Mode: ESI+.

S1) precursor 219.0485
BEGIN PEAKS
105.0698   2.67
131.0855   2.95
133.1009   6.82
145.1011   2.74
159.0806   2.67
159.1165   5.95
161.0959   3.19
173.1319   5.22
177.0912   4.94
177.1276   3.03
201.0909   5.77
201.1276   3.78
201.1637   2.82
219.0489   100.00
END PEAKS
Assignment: Low-mass fragments fit 131.0855 C10H11+, 105.0698 C8H9+. tR 856 s.

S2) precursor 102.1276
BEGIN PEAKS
58.0652   4.66 <C3H8N+>
72.0807   1.40 <C4H10N+>
74.0599   1.97
74.0963   10.92 <C4H12N+>
102.1275   100.00 <C6H16N+ (precursor)>
END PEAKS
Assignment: [M+H]+ of C6H15N, probably Triethylamine, CCN(CC)CC. Likely class: Organonitrogen compounds. Estimated probability 0.77. tR 866 s.
Chance of each structure for C6H15N [M+H]+: Triethylamine, CCN(CC)CC 0.77 | other 0.23

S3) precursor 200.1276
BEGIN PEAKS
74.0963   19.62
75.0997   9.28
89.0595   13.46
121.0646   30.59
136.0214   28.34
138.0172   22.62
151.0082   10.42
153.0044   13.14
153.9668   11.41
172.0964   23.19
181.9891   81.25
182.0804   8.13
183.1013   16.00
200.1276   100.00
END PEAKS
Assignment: Ion formula C10H18NO3+; adduct and structure open. This scan alone may not settle the call. tR 856 s.

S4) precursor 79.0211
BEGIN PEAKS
61.0107   18.92 <C2H5S+>
62.0185   4.14
62.9899   1.91
63.9978   52.54
79.0211   100.00 <C2H7OS+ (precursor)>
END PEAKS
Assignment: [M+H]+ of C2H6OS: Dimethyl sulfoxide, C[S+](C)[O-]. Estimated probability 0.90. tR 850 s.
Chance of each structure for C2H6OS [M+H]+: Dimethyl sulfoxide, C[S+](C)[O-] 0.90 | other 0.10

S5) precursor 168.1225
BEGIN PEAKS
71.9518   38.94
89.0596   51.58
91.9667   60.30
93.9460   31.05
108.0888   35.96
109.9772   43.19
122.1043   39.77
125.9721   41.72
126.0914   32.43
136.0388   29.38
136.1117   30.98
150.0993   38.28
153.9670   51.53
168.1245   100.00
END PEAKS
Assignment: Best ion formula, uncertain: C6H18NO4+. This ion alone may not settle the call. tR 849 s.

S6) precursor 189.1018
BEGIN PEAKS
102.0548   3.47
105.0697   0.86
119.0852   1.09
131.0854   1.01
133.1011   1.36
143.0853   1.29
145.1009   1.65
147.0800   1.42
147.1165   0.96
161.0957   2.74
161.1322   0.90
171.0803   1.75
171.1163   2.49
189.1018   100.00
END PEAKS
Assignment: Best ion formula, uncertain: C11H13N2O+. tR 859 s.

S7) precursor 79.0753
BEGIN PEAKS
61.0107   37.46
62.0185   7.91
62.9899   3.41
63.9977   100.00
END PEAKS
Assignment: Best ion formula, uncertain: C3H11O2+. This ion alone may not settle the call. tR 856 s.

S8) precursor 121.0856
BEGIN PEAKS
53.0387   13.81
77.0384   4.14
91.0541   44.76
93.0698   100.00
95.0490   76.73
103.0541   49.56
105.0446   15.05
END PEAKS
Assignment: Best ion formula, uncertain: C5H13O3+. This ion alone may not settle the call. tR 866 s.

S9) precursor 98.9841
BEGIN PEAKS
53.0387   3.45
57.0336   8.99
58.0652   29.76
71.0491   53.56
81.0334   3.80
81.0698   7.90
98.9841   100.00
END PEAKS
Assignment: No confident match or formula. tR 851 s.

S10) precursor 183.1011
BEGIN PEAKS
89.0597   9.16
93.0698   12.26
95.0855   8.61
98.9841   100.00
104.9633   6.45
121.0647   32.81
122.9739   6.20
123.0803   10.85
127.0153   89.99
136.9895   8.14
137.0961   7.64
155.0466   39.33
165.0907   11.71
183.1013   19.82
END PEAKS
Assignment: Ion formula C10H15O3+; adduct and structure open. This scan alone may not settle the call. Much of the strong signal is not assigned to this ion. tR 857 s.

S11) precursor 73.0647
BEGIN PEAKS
53.0024   2.31
53.0387   3.44
55.0544   100.00 <C4H7+>
58.0414   2.44
73.0647   69.09 <C4H9O+ (precursor)>
END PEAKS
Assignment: Likely formula C4H8O ([M+H]+, ion C4H9O+). Likely class: Organooxygen compounds. Estimated probability 0.95. tR 854 s.
Chance of each structure for C4H8O [M+H]+: Butanone, CCC(C)=O 0.47 | 2-methylpropanal, CC(C)C=O 0.11 | other 0.42

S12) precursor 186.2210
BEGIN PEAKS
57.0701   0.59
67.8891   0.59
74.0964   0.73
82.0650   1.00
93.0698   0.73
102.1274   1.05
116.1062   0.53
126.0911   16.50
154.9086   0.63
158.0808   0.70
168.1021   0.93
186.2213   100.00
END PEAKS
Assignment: Low-mass fragments fit 102.1274 C6H16N+. tR 865 s.

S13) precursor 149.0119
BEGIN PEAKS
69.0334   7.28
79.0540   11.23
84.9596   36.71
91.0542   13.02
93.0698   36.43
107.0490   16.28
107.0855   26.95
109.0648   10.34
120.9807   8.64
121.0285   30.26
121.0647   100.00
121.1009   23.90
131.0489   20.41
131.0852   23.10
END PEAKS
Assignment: Low-mass fragments fit 69.0334 C4H5O+. tR 860 s.

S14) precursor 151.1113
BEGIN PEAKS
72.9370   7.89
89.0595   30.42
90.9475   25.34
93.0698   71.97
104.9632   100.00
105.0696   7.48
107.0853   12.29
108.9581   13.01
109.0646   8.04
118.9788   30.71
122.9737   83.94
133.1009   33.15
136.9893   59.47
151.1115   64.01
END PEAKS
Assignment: Best ion formula, uncertain: C10H15O+. Much of the strong signal is not assigned to this ion. tR 864 s.

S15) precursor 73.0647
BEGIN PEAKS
53.0022   2.60
53.0386   5.00
55.0543   100.00 <C4H7+>
58.0413   2.94
73.0646   73.54 <C4H9O+ (precursor)>
END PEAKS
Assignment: Likely formula C4H8O ([M+H]+, ion C4H9O+). Likely class: Organooxygen compounds. Estimated probability 0.95. tR 865 s.
Chance of each structure for C4H8O [M+H]+: Butanone, CCC(C)=O 0.47 | 2-methylpropanal, CC(C)C=O 0.11 | other 0.42

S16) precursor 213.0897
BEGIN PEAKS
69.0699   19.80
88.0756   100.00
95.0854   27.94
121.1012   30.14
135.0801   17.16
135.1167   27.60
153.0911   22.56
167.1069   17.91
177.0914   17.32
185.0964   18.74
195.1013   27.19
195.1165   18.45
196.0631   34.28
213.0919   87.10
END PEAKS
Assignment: Mass differences fit NH3 to 196.0631. Low-mass fragments fit 135.1167 C10H15+, 135.0801 C9H11O+, 121.1012 C9H13+, 95.0854 C7H11+, 88.0756 C4H10NO+, 69.0699 C5H9+. tR 848 s.

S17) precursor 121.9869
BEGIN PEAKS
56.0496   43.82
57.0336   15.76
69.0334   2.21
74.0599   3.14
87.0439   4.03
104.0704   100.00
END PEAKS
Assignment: Unassigned. tR 850 s.

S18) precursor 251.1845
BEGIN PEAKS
59.0492   100.00 <C3H7O+>
98.9841   30.74
117.0908   16.30 <C6H13O2+>
133.1013   5.90 <C10H13+>
149.0960   7.08 <C10H13O+>
177.0481   7.51
180.0806   5.97
191.1065   5.95
205.1222   8.60
205.1583   6.24
215.1424   6.39
219.0480   15.70
233.1167   8.44
233.1530   15.26
END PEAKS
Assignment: Likely formula C12H26O5 ([M+H]+, ion C12H27O5+). Likely class: Organooxygen compounds. Estimated probability 0.80. tR 854 s.
Chance of each structure for C12H26O5 [M+H]+: Tetrapropylene glycol, CC(O)COC(C)COC(C)COC(C)CO 0.49 | other 0.51

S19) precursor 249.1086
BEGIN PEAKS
123.0801   3.59 <C8H11O+>
133.1009   5.03 <C10H13+>
150.0674   7.86 <C9H10O2+•>
161.0958   55.62 <C11H13O+>
176.1191   5.03
185.1322   4.24
189.1272   10.75
191.1061   4.49 <C12H15O2+>
203.1426   8.99
207.1378   4.15
231.1374   15.65
231.1735   16.03
234.1270   4.46
249.1093   100.00 <C12H18NaO4+ (precursor)>
END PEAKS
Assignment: Best ion formula, uncertain: C12H18NaO4+. Estimated probability 0.59. tR 865 s.

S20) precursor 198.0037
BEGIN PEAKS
99.0440   2.75
100.0755   6.91
100.1118   3.81
114.0913   3.06
136.0214   64.44 <C7H6NS+>
150.0007   3.28
151.0084   32.33 <C7H5NOS+•>
152.0374   3.44
170.0480   4.03
179.9933   100.00 <C8H6NS2+>
180.0321   9.43
182.9803   7.83
198.0040   38.46 <C8H8NOS2+ (precursor)>
END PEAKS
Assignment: Likely formula C8H7NOS2 ([M+H]+, ion C8H8NOS2+). Likely class: Benzothiazoles. Estimated probability 0.88. tR 854 s.
Chance of each structure for C8H7NOS2 [M+H]+: 2-methylsulfinyl-1,3-benzothiazole, CS(=O)c1nc2ccccc2s1 (in silico) 0.21 | other 0.79

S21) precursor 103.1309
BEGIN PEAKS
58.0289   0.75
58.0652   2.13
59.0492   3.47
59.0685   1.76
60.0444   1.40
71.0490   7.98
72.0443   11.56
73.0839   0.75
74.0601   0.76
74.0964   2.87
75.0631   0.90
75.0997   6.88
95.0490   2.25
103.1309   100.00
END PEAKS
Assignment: Ion formula C6H16N+; adduct and structure open. What was isolated is the M+1 isotope of that ion. tR 851 s.

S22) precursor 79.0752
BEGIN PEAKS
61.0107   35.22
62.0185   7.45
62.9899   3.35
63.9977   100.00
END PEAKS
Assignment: Best ion formula, uncertain: C3H11O2+. This ion alone may not settle the call. tR 845 s.

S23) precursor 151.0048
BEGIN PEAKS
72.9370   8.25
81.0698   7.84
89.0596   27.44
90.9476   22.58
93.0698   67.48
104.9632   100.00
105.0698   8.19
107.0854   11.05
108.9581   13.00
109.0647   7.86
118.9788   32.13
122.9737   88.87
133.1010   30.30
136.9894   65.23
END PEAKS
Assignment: Likely inorganic or metal-containing ion. Estimated probability 0.80. tR 864 s.

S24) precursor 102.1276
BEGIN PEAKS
58.0652   4.60 <C3H8N+>
72.0807   1.71 <C4H10N+>
74.0599   1.65
74.0963   11.10 <C4H12N+>
102.1275   100.00 <C6H16N+ (precursor)>
END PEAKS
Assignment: [M+H]+ of C6H15N, probably Triethylamine, CCN(CC)CC. Likely class: Organonitrogen compounds. Estimated probability 0.77. tR 844 s.
Chance of each structure for C6H15N [M+H]+: Triethylamine, CCN(CC)CC 0.77 | other 0.23

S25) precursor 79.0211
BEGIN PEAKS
61.0107   19.06 <C2H5S+>
62.0185   4.16
62.9899   1.70
63.9977   52.54
79.0211   100.00 <C2H7OS+ (precursor)>
END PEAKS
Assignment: [M+H]+ of C2H6OS: Dimethyl sulfoxide, C[S+](C)[O-]. Estimated probability 0.90. tR 860 s.
Chance of each structure for C2H6OS [M+H]+: Dimethyl sulfoxide, C[S+](C)[O-] 0.90 | other 0.10

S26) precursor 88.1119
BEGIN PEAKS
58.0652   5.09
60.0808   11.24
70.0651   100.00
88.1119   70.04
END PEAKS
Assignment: Likely formula C5H13N ([M+H]+, ion C5H14N+). tR 852 s.

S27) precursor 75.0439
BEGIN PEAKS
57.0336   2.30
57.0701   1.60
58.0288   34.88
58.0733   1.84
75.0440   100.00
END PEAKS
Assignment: Likely formula C3H6O2 ([M+H]+, ion C3H7O2+). tR 860 s.

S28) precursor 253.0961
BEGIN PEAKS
89.0596   45.31
98.9841   10.41
121.0646   21.20 <C8H9O+>
133.0857   14.53
147.0802   18.07
165.0907   4.69
180.0805   9.38 <C13H10N+>
189.1271   4.33
208.0754   20.81 <C14H10NO+>
210.0909   100.00 <C14H12NO+>
235.1331   5.55
235.1684   6.97
236.0701   6.23 <C15H10NO2+>
253.0966   89.50 <C15H13N2O2+ (precursor)>
END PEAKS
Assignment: [M+H]+ of C15H12N2O2; a weak lead is 2-Hydroxycarbamazepine, NC(=O)N1c2ccccc2C=Cc2cc(O)ccc21 or something close to it. Likely class: Benzazepines. Estimated probability 0.61. tR 863 s.
Chance of each structure for C15H12N2O2 [M+H]+: Oxcarbazepine, NC(=O)N1c2ccccc2CC(=O)c2ccccc21 0.30 | NC(=O)N1C2=CC3OC3C=C2C=Cc2ccccc21 0.11 | Carbamazepine-10,11-epoxide, NC(=O)N1c2ccccc2C2OC2c2ccccc21 0.10 | 2-Hydroxycarbamazepine, NC(=O)N1c2ccccc2C=Cc2cc(O)ccc21 0.07 | 3-Hydroxycarbamazepine, NC(=O)N1c2ccccc2C=Cc2ccc(O)cc21 0.06 | other 0.36

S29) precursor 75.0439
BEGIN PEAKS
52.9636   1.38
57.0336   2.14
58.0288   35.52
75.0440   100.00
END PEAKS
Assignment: Likely formula C3H6O2 ([M+H]+, ion C3H7O2+). tR 849 s.

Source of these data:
MS platform: Q Exactive HF
Study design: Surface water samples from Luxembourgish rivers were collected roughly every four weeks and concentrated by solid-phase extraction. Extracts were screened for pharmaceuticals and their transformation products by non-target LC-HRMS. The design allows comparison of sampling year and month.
Run details: method: LC-HRMS Q Exactive HF, positive mode; material: river surface water; extract: solid-phase extraction (HLB disk), acetonitrile/water 10:90; setting: river, Luxembourg monitoring
Dataset: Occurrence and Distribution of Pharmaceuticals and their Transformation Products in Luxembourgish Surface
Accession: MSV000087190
